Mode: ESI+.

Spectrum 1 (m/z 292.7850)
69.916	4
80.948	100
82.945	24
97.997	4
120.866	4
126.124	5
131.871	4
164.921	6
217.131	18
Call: Likely inorganic or metal-containing ion. Estimated probability 0.80. Observed at 213 s.

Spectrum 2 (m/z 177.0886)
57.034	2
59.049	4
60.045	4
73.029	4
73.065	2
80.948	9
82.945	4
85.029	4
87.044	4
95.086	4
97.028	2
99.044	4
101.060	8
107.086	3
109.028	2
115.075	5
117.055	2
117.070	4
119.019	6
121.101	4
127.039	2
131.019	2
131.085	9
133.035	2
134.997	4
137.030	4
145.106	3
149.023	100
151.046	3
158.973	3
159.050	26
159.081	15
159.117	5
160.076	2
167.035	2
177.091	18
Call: Composition C9H14NaO2+; not identified further. Another ion of the same compound would help confirm this. Much of the strong signal is not assigned to this ion. Observed at 216 s.

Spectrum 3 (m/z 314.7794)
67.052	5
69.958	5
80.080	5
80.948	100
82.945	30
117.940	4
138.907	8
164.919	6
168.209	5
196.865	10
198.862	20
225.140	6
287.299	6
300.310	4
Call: Likely inorganic or metal-containing ion. Estimated probability 0.80. Observed at 213 s.

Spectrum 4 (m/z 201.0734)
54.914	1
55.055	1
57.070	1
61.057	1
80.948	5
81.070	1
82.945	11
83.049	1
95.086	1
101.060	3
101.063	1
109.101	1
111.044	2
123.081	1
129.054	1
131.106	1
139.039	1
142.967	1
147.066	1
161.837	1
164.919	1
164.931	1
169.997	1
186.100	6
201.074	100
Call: Best ion formula, uncertain: C7H14NaO5+. Observed at 216 s.

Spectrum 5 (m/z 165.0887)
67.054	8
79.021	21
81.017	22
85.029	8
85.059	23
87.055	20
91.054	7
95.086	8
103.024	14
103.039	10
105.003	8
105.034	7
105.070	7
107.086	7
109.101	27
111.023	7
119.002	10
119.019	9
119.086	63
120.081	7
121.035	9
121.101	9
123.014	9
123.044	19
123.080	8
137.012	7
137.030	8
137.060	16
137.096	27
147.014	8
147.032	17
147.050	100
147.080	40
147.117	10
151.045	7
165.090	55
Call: By mass alone: 123.080 C8H11O+, 120.081 C8H10N+, 109.101 C8H13+, 103.039 C4H7O3+, 95.086 C7H11+, 91.054 C7H7+, 85.029 C4H5O2+, 67.054 C5H7+. Observed at 217 s.

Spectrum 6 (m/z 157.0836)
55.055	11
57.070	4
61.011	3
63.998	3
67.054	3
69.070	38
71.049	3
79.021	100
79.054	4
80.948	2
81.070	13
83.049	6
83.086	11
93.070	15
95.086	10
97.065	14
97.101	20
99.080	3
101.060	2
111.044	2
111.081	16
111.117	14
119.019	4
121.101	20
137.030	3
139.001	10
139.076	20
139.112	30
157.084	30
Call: Likely formula C6H14O3 ([M+Na]+, ion C6H14NaO3+). Much of the strong signal is not assigned to this ion. Observed at 217 s.

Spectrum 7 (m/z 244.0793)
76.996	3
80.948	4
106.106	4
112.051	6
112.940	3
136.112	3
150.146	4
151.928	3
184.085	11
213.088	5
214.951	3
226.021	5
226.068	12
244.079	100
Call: Best ion formula, uncertain: C8H15NNaO6+. Another ion of the same compound would help confirm this. Observed at 217 s.

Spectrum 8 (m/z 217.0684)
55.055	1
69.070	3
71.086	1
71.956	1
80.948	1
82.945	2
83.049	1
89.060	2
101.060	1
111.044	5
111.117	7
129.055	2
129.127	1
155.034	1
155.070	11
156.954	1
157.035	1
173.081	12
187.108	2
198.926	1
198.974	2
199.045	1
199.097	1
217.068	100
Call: Best ion formula, uncertain: C7H14NaO6+. Another ion of the same compound would help confirm this. Observed at 215 s.

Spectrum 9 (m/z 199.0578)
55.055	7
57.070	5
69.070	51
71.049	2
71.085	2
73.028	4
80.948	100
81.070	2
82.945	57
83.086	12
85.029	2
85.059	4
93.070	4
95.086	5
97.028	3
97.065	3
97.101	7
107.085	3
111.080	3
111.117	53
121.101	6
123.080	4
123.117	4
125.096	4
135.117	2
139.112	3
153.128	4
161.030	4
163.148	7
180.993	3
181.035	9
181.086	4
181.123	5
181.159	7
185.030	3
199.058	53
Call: Best ion formula, uncertain: C7H12NaO5+. Much of the strong signal is not assigned to this ion. Observed at 214 s.

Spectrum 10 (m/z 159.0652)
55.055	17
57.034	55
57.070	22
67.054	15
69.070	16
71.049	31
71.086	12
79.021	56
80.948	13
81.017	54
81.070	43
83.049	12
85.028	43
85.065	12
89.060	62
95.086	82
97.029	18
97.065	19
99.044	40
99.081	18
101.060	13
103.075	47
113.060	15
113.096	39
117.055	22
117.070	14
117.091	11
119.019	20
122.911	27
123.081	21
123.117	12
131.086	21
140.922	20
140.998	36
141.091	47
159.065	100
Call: Likely formula C7H10O4 ([M+H]+, ion C7H11O4+). Estimated probability 0.80. Observed at 218 s.
Peak formulas, by exact mass: 55.055 C4H7+ | 57.034 C3H5O+ | 57.070 C4H9+ | 67.054 C5H7+ loss of C2H4O4 | 69.070 C5H9+ loss of C2H2O4 | 71.049 C4H7O+ loss of C3H4O3 | 71.086 C5H11+ loss of C2O4 | 81.070 C6H9+ loss of CH2O4 | 83.049 C5H7O+ loss of C2H4O3 | 85.028 C4H5O2+ loss of C3H6O2 | 85.065 C5H9O+ loss of C2H2O3 | 89.060 C4H9O2+ loss of C3H2O2 | 97.029 C5H5O2+ loss of C2H6O2 | 97.065 C6H9O+ loss of CH2O3 | 99.044 C5H7O2+ loss of C2H4O2 | 101.060 C5H9O2+ loss of C2H2O2 | 103.075 C5H11O2+ loss of C2O2 | 113.060 C6H9O2+ loss of CH2O2 | 117.055 C5H9O3+ loss of C2H2O | 159.065 precursor

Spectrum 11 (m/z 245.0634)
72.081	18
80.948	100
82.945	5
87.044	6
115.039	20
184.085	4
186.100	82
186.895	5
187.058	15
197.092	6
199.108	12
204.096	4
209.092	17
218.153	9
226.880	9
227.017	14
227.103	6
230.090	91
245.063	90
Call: By mass alone: 115.039 C5H7O3+, 87.044 C4H7O2+. Observed at 215 s.

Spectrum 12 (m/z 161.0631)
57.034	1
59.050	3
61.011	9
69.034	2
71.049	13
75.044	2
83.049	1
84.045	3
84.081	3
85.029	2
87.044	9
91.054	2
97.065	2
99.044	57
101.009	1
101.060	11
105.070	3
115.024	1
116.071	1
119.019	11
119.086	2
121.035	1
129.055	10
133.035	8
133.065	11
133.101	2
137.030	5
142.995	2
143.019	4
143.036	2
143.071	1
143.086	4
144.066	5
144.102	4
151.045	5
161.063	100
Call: Best ion formula, uncertain: C7H13O2S+. This spectrum alone may not be enough to confirm it. Estimated probability 0.70. Observed at 213 s.
Peak formulas, by exact mass: 59.050 C3H7O+ | 61.011 C2H5S+ | 71.049 C4H7O+ loss of C3H6OS | 87.044 C4H7O2+ loss of C3H6S | 99.044 C5H7O2+ loss of C2H6S | 101.060 C5H9O2+ loss of C2H4S | 161.063 precursor

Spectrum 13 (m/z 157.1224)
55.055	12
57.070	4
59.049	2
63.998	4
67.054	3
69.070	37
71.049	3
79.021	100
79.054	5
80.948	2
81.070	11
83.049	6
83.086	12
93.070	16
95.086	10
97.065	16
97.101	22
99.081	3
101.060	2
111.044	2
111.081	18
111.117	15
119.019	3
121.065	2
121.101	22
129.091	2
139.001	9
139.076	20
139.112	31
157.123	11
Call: Likely formula C9H16O2 ([M+H]+, ion C9H17O2+). Estimated probability 0.95. Observed at 216 s.
Peak formulas, by exact mass: 55.055 C4H7+ | 69.070 C5H9+ loss of C4H8O2 | 79.054 C6H7+ loss of C3H10O2 | 81.070 C6H9+ loss of C3H8O2 | 83.049 C5H7O+ loss of C4H10O | 83.086 C6H11+ loss of C3H6O2 | 93.070 C7H9+ loss of C2H8O2 | 95.086 C7H11+ loss of C2H6O2 | 97.065 C6H9O+ loss of C3H8O | 97.101 C7H13+ loss of C2H4O2 | 111.081 C7H11O+ loss of C2H6O | 111.117 C8H15+ loss of CH2O2 | 121.101 C9H13+ loss of 2 H2O | 139.112 C9H15O+ loss of H2O | 157.123 precursor
Ranked candidates for C9H16O2 [M+H]+: 10% Delta-nonalactone, CCCCC1CCCC(=O)O1 | 90% not listed

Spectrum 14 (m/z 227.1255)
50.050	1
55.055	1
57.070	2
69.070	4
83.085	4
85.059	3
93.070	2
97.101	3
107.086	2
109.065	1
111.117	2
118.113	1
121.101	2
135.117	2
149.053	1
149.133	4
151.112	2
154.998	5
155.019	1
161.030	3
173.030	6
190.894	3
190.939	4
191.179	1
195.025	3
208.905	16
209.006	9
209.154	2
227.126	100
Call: Best ion formula, uncertain: C10H20NaO4+. Observed at 218 s.

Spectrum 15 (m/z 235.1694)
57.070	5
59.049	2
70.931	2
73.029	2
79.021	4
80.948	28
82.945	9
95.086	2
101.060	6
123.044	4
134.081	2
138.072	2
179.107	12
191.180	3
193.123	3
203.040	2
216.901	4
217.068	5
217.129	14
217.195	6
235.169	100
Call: Likely formula C15H22O2 ([M+H]+, ion C15H23O2+). Observed at 214 s.

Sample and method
Source given for the study: environmental samples
Method: laboratory 24
Extract: PPL solid-phase extraction
Material: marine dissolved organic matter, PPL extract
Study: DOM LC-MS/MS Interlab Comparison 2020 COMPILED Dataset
